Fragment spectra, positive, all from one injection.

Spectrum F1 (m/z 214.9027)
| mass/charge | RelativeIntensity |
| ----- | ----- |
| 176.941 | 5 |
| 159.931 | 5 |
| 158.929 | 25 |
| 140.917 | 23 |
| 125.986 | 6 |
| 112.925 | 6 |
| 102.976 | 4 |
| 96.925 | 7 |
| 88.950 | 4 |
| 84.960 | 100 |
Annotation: Reads as inorganic or metal-containing ion. Estimated probability 0.80. Observed at 0.6 min.

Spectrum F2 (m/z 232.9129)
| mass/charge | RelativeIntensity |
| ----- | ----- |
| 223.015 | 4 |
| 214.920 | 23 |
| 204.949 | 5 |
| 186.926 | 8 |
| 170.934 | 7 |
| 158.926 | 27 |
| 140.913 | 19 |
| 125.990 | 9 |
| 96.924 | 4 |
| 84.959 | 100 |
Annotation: Reads as inorganic or metal-containing ion. Estimated probability 0.80. Observed at 0.7 min.

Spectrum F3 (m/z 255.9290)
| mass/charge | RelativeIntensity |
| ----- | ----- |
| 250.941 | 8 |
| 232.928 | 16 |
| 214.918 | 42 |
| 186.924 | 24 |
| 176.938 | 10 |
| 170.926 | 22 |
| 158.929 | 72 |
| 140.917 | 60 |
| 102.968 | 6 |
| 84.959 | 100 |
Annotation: Reads as inorganic or metal-containing ion. Estimated probability 0.80. Observed at 0.7 min.

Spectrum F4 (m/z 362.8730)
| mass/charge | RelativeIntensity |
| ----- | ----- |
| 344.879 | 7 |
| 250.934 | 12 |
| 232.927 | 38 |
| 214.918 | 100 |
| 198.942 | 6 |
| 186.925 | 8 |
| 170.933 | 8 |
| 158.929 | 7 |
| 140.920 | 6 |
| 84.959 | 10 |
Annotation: Reads as inorganic or metal-containing ion. Estimated probability 0.80. Observed at 0.7 min.

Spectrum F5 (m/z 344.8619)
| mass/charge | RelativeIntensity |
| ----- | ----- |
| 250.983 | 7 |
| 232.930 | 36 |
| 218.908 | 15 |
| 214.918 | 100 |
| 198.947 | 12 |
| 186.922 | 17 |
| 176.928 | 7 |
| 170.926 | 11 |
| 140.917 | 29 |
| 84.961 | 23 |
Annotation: Reads as inorganic or metal-containing ion. Estimated probability 0.80. Observed at 0.7 min.

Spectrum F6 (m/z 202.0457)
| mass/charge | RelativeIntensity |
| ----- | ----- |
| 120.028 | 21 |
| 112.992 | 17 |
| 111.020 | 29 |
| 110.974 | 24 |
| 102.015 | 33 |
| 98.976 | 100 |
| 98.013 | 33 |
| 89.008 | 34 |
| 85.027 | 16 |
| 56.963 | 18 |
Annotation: Reads as calcium adduct ion (CaC6H14N2OS+). Estimated probability 0.52. Observed at 0.8 min.

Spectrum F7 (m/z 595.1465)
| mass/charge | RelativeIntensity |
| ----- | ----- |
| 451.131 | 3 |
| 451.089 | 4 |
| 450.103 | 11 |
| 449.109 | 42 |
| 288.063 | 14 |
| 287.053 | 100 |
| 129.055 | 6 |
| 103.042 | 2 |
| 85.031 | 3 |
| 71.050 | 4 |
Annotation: Peaks explained: 449.109 C21H21O11+, 287.053 C15H11O6+. Likely formula C30H26O13 ([M+H]+, ion C30H27O13+). Class: Flavonoids. Estimated probability 0.73. Observed at 5.7 min.
Candidates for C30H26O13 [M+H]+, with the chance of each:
Tiliroside, O=C(C=Cc1ccc(O)cc1)OCC1OC(Oc2c(-c3ccc(O)cc3)oc3cc(O)cc(O)c3c2=O)C(O)C(O)C1O, p=10%
buddlenoid A, O=C(C=Cc1ccc(O)cc1)OCC1OC(Oc2cc(O)c3c(=O)c(O)c(-c4ccc(O)cc4)oc3c2)C(O)C(O)C1O, p=5%
O=C(C=Cc1ccc(O)cc1)OCC1OC(Oc2cc3c(O)cc(=O)cc-3oc2-c2ccc(O)c(O)c2)C(O)C(O)C1O, p=4%
7-O-(4-Hydroxycinnamoyl) astragalin, O=C(C=Cc1ccc(O)cc1)Oc1cc(O)c2c(=O)c(OC3OC(CO)C(O)C(O)C3O)c(-c3ccc(O)cc3)oc2c1, p=3%
something else, p=78%

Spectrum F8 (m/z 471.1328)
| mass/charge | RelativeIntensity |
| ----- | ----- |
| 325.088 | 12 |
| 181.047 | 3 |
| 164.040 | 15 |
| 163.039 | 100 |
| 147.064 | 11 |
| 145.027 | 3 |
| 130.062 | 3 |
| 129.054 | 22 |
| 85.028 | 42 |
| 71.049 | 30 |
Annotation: Reads as metal adduct ion. Estimated probability 0.58. Observed at 5.9 min.

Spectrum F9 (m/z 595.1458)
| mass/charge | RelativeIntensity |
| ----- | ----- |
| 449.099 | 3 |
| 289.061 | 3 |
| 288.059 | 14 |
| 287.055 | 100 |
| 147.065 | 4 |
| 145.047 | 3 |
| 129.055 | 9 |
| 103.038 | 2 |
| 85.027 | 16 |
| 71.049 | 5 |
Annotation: Main product ions: 287.055 C15H11O6+, 129.055 C6H9O3+, 85.027 C4H5O2+. Tentatively Tiliroside, O=C(C=Cc1ccc(O)cc1)OCC1OC(Oc2c(-c3ccc(O)cc3)oc3cc(O)cc(O)c3c2=O)C(O)C(O)C1O or a related isomer (C30H26O13, [M+H]+). Class: Flavonoids. Estimated probability 0.66. Observed at 6.2 min.
Candidates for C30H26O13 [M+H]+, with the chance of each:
Tiliroside, O=C(C=Cc1ccc(O)cc1)OCC1OC(Oc2c(-c3ccc(O)cc3)oc3cc(O)cc(O)c3c2=O)C(O)C(O)C1O, p=38%
something else, p=62%

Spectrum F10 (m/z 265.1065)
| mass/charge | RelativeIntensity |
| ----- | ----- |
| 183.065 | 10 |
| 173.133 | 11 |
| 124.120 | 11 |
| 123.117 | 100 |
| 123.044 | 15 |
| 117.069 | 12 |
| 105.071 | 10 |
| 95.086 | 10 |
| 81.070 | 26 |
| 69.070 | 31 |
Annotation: Assigned ions: 123.044 C7H7O2+, 81.070 C6H9+, 69.070 C5H9+. Tentative composition C14H17O5+. Estimated probability 0.55. Observed at 8.7 min.

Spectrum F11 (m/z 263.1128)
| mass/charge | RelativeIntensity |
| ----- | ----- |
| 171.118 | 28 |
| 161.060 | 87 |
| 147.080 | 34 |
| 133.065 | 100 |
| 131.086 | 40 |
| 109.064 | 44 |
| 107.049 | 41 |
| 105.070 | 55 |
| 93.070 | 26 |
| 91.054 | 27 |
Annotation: Tentative composition C11H19O7+. A better scan would help confirm this. Estimated probability 0.67. Observed at 10.8 min.

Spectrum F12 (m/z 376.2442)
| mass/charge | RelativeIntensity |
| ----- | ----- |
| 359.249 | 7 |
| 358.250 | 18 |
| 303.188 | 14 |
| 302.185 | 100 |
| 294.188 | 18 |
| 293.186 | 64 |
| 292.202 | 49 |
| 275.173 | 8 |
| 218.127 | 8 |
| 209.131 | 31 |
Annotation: Tentative composition C22H34NO4+. A better scan would help confirm this. Estimated probability 0.83. Observed at 12.9 min.

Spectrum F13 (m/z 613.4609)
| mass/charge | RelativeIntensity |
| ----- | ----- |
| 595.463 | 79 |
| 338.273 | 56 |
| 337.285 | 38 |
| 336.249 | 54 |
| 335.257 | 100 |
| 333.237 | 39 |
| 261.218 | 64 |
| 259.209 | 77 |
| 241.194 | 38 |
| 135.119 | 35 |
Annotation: Tentative composition C35H65O8+. A better scan would help confirm this. Estimated probability 0.71. Observed at 23.5 min.
Candidates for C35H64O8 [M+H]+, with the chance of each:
Annopentocin A, CCCCCCCCCCCCC(O)C(O)CCC(O)C1CCC(CC(O)CCCCCC(O)CC2=CC(C)OC2=O)O1, p=20%
CCCCCCCCCCCCC(O)C1CCC(C(O)CCCCC(O)CCCCCC(O)CC2=CC(C)(O)OC2=O)O1, p=5%
Annomuricin B, CCCCCCCCCCCCC(O)C1CCC(C(O)CCCC(O)C(O)CCCCCC(O)CC2=CC(C)OC2=O)O1, p=5%
CCCCCCCCC(O)C(O)CCC(O)C1CCC(C(O)CCCCCCCCCCC(O)CC2=CC(C)OC2=O)O1, p=4%
something else, p=66%

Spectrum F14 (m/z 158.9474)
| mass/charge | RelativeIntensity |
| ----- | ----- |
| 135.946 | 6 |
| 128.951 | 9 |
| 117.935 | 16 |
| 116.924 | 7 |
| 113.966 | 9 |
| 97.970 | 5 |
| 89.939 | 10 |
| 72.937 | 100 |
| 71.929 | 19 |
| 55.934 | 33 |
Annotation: Reads as inorganic or metal-containing ion. Estimated probability 0.80. Observed at 27.7 min.

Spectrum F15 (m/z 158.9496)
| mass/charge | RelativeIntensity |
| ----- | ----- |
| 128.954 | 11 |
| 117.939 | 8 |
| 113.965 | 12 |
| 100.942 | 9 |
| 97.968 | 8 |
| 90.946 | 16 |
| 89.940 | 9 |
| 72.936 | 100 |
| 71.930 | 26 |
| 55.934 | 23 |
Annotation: Reads as inorganic or metal-containing ion. Estimated probability 0.80. Observed at 27.8 min.

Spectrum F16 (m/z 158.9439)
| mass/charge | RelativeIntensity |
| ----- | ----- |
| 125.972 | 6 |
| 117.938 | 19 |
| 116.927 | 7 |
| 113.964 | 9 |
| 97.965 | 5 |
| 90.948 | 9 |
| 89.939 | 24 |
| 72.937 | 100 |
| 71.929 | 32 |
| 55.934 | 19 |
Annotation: Reads as inorganic or metal-containing ion. Estimated probability 0.80. Observed at 27.8 min.

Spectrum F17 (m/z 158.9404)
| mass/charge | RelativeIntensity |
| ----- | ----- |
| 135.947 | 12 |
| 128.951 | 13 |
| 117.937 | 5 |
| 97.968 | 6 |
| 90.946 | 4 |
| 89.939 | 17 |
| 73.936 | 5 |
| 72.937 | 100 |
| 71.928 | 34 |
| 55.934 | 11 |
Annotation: Reads as inorganic or metal-containing ion. Estimated probability 0.80. Observed at 27.9 min.

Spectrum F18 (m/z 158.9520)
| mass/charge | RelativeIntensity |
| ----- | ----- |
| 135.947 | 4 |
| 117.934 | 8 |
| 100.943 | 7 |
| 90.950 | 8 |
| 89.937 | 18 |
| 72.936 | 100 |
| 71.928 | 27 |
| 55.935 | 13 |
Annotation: Reads as inorganic or metal-containing ion. Estimated probability 0.80. Observed at 28.2 min.

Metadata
Organism: Eremophila veronica
MS platform: micrOTOF-Q II
Study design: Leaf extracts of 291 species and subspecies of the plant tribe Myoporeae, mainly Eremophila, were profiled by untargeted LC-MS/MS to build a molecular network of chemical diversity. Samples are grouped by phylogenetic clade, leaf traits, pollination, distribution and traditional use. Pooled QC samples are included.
Sample: setting: eremean; material: leaf extract; phylogenetic clade: h3
Study: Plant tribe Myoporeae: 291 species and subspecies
